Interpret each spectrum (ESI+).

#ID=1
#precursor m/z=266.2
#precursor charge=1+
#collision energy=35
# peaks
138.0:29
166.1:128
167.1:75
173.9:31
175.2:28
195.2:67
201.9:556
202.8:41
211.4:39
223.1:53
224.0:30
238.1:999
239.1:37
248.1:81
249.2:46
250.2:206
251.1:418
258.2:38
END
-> Best ion formula, uncertain: C13H32NO4+. The call may need more than this one scan. Retention 1501 s.

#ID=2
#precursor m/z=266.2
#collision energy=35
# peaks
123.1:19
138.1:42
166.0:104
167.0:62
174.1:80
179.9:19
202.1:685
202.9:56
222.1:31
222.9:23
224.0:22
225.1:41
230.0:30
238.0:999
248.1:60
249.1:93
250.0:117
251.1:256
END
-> Best ion formula, uncertain: C13H32NO4+. The call may need more than this one scan. Retention 1550 s.

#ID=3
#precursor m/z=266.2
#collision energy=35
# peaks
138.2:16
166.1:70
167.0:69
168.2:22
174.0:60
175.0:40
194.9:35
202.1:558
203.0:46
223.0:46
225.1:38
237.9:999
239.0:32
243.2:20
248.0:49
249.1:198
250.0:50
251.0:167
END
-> Best ion formula, uncertain: C13H32NO4+. The call may need more than this one scan. Retention 1553 s.

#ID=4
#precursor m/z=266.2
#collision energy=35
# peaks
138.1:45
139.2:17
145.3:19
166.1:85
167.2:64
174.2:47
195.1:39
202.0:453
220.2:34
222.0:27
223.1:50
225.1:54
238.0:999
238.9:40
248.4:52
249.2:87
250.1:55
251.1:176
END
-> Best ion formula, uncertain: C13H32NO4+. The call may need more than this one scan. Retention 1555 s.

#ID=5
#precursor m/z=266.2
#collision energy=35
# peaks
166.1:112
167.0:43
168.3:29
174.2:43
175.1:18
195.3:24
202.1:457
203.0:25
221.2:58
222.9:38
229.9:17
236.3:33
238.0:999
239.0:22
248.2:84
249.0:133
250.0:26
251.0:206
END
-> Best ion formula, uncertain: C13H32NO4+. The call may need more than this one scan. Retention 1557 s.

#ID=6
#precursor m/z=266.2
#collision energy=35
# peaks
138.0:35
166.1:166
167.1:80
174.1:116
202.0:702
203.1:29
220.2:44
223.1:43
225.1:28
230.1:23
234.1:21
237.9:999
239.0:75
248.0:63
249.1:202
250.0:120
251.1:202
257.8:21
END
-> Best ion formula, uncertain: C13H32NO4+. The call may need more than this one scan. Retention 1559 s.

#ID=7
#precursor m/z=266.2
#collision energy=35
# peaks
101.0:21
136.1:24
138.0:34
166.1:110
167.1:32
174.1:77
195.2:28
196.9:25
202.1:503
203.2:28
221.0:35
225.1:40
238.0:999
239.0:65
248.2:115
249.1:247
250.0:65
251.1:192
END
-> Best ion formula, uncertain: C13H32NO4+. The call may need more than this one scan. Retention 1570 s.

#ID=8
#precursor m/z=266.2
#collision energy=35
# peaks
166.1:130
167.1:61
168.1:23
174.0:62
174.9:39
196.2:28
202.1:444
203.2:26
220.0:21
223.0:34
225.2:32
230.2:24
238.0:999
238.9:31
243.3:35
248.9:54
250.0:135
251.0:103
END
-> Best ion formula, uncertain: C13H32NO4+. The call may need more than this one scan. Retention 1573 s.

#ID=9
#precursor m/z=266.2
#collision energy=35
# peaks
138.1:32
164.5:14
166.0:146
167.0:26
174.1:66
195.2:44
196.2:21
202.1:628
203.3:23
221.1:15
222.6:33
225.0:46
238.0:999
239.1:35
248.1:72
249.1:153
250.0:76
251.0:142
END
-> Best ion formula, uncertain: C13H32NO4+. The call may need more than this one scan. Retention 1582 s.

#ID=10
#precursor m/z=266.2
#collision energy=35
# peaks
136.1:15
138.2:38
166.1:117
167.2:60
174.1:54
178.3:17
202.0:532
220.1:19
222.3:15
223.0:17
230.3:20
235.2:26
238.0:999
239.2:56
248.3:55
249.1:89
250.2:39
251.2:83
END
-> Best ion formula, uncertain: C13H32NO4+. The call may need more than this one scan. Retention 1584 s.

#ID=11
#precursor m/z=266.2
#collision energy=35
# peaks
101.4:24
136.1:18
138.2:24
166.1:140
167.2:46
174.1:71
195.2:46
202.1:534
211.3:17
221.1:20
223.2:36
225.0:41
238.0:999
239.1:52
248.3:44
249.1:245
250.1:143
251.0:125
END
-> Best ion formula, uncertain: C13H32NO4+. The call may need more than this one scan. Retention 1627 s.

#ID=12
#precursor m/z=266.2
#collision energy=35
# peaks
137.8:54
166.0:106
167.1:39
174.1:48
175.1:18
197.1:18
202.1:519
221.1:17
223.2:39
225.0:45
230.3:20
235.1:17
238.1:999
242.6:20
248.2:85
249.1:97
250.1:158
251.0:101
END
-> Best ion formula, uncertain: C13H32NO4+. The call may need more than this one scan. Retention 1648 s.

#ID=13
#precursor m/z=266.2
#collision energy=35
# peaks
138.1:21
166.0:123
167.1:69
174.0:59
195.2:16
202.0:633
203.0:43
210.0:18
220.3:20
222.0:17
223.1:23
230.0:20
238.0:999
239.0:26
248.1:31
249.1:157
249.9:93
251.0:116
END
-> Best ion formula, uncertain: C13H32NO4+. The call may need more than this one scan. Retention 1650 s.

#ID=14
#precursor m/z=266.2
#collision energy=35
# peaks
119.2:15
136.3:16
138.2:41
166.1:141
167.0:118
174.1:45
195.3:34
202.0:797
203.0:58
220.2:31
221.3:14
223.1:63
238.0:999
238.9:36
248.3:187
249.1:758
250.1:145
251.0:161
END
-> Best ion formula, uncertain: C13H32NO4+. The call may need more than this one scan. Retention 1656 s.

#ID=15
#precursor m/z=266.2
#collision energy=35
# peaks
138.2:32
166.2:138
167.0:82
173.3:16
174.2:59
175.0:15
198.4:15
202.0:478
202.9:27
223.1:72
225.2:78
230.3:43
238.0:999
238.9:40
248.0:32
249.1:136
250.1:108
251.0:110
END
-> Best ion formula, uncertain: C13H32NO4+. The call may need more than this one scan. Retention 1659 s.

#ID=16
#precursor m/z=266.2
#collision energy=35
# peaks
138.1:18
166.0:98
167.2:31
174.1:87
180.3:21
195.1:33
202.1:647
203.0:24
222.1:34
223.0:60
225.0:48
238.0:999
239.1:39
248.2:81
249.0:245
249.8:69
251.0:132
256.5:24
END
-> Best ion formula, uncertain: C13H32NO4+. The call may need more than this one scan. Retention 1685 s.

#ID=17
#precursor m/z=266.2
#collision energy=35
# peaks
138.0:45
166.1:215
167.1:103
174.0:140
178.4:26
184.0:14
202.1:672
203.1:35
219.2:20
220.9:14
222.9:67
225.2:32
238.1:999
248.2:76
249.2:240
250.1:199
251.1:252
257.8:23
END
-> Best ion formula, uncertain: C13H32NO4+. The call may need more than this one scan. Retention 1743 s.

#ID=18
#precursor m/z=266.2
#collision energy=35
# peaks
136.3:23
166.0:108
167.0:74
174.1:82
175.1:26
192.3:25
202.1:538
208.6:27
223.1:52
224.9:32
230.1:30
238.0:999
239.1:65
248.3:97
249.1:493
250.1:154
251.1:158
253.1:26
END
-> Best ion formula, uncertain: C13H32NO4+. The call may need more than this one scan. Retention 1746 s.

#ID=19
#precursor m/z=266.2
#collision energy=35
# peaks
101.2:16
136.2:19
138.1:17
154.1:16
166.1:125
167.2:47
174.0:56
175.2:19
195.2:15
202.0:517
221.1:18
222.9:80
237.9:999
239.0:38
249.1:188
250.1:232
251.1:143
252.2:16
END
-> Best ion formula, uncertain: C13H32NO4+. The call may need more than this one scan. Retention 1773 s.

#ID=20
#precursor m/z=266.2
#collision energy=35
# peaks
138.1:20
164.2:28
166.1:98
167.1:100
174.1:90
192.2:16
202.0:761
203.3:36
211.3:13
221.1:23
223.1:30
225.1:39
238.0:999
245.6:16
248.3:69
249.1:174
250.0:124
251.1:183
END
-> Best ion formula, uncertain: C13H32NO4+. The call may need more than this one scan. Retention 1775 s.

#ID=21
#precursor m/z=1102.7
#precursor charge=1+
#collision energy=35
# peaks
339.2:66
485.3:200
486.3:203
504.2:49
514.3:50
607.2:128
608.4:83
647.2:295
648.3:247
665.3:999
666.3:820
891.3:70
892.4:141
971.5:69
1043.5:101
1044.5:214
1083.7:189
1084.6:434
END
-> Best ion formula, uncertain: C56H100N3O18+. The call may need more than this one scan. Retention 1811 s.

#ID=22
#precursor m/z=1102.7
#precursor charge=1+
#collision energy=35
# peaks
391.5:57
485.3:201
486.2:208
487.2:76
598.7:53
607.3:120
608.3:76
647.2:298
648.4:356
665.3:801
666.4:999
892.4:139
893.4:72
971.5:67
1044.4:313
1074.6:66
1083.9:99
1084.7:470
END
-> Best ion formula, uncertain: C56H100N3O18+. The call may need more than this one scan. Retention 1876 s.

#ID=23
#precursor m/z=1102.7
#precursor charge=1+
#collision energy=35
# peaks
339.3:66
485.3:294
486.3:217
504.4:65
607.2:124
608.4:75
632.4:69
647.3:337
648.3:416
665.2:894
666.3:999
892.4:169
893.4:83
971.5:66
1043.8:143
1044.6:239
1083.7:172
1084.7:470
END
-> Best ion formula, uncertain: C56H100N3O18+. The call may need more than this one scan. Retention 1954 s.

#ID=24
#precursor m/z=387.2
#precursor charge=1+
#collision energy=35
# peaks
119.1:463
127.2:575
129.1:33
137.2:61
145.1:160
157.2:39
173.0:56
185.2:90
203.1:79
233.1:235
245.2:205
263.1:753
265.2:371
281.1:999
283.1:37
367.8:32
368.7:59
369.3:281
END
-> Best ion formula, uncertain: C22H27O6+. The call may need more than this one scan. Retention 2189 s.

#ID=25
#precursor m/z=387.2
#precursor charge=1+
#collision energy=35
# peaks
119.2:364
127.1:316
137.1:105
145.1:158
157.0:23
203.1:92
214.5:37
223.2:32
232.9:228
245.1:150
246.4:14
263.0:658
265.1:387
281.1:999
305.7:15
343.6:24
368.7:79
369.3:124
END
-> Best ion formula, uncertain: C22H27O6+. The call may need more than this one scan. Retention 2192 s.
